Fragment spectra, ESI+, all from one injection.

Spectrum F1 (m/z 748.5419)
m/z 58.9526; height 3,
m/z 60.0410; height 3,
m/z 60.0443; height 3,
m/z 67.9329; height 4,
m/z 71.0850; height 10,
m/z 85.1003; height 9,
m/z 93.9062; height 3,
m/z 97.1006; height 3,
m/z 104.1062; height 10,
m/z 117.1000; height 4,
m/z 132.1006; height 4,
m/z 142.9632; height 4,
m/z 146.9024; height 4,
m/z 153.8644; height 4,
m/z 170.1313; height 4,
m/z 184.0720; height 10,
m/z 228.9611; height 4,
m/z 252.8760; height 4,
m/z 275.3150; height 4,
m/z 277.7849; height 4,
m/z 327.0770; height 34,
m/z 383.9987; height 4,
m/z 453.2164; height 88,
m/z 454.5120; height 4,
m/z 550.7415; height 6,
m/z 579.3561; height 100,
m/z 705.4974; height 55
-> By mass alone: 104.1062 C5H14NO+, 85.1003 C6H13+, 71.0850 C5H11+. No confident formula. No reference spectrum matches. It comes off at 10.8 min.

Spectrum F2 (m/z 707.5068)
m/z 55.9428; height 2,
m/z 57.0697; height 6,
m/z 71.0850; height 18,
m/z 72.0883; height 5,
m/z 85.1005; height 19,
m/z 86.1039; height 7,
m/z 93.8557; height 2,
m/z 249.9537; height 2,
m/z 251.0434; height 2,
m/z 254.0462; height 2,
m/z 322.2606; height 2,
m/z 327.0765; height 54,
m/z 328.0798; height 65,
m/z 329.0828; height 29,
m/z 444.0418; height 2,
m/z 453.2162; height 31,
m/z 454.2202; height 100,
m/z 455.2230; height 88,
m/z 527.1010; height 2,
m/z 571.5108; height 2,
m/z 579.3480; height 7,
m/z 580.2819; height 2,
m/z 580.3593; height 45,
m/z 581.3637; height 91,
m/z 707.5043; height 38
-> Ion formula probably C45H70O4P+. What was isolated is the M+2 isotope of that ion. It comes off at 10.9 min.

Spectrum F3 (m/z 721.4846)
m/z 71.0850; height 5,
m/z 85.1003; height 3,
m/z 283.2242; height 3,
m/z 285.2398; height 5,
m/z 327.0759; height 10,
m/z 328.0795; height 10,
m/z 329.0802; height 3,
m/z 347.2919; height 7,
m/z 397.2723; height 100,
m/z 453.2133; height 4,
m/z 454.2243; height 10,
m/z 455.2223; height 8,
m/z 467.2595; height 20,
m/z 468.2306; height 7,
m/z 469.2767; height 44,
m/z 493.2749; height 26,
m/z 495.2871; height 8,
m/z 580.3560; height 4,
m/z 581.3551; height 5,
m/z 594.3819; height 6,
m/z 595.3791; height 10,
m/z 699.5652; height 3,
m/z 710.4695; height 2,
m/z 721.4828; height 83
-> By mass alone: 71.0850 C5H11+. No confident formula. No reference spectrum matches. It comes off at 11.8 min.

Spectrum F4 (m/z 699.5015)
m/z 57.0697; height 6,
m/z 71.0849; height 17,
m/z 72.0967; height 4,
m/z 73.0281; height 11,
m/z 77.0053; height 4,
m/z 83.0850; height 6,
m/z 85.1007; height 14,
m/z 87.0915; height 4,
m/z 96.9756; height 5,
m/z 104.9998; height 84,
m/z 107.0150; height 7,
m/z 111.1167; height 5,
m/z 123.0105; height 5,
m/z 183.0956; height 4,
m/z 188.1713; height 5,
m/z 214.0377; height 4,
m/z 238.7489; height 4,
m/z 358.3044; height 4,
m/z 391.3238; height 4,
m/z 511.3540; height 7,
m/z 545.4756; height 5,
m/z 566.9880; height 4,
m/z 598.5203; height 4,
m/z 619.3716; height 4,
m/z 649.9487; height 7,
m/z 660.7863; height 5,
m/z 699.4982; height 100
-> By mass alone: 111.1167 C8H15+, 85.1007 C6H13+, 83.0850 C6H11+, 73.0281 C3H5O2+, 71.0849 C5H11+, 57.0697 C4H9+. No confident formula. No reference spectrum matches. It comes off at 11.9 min.

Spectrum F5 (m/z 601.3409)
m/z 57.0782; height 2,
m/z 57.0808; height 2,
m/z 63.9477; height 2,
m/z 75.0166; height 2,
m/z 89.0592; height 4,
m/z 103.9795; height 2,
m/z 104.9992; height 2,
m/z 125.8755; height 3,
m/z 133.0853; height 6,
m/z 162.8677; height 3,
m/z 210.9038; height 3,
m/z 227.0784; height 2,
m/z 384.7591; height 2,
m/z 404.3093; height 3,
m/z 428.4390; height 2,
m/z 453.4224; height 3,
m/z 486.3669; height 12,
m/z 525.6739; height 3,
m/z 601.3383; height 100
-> The ion is C36H51NaO4P+. Another ion of the same compound would help confirm this. It comes off at 12.8 min.

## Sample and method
Source given for the study: environmental samples
MS platform: LTQ Orbitrap Elite
Sample: latitude and longitude as deposited: 32.63 N, 117.14 W; extract: PPL solid-phase extraction; material: seawater or river water; setting: surf zone; method: LC-MS/MS positive mode, LTQ Orbitrap Elite
Title: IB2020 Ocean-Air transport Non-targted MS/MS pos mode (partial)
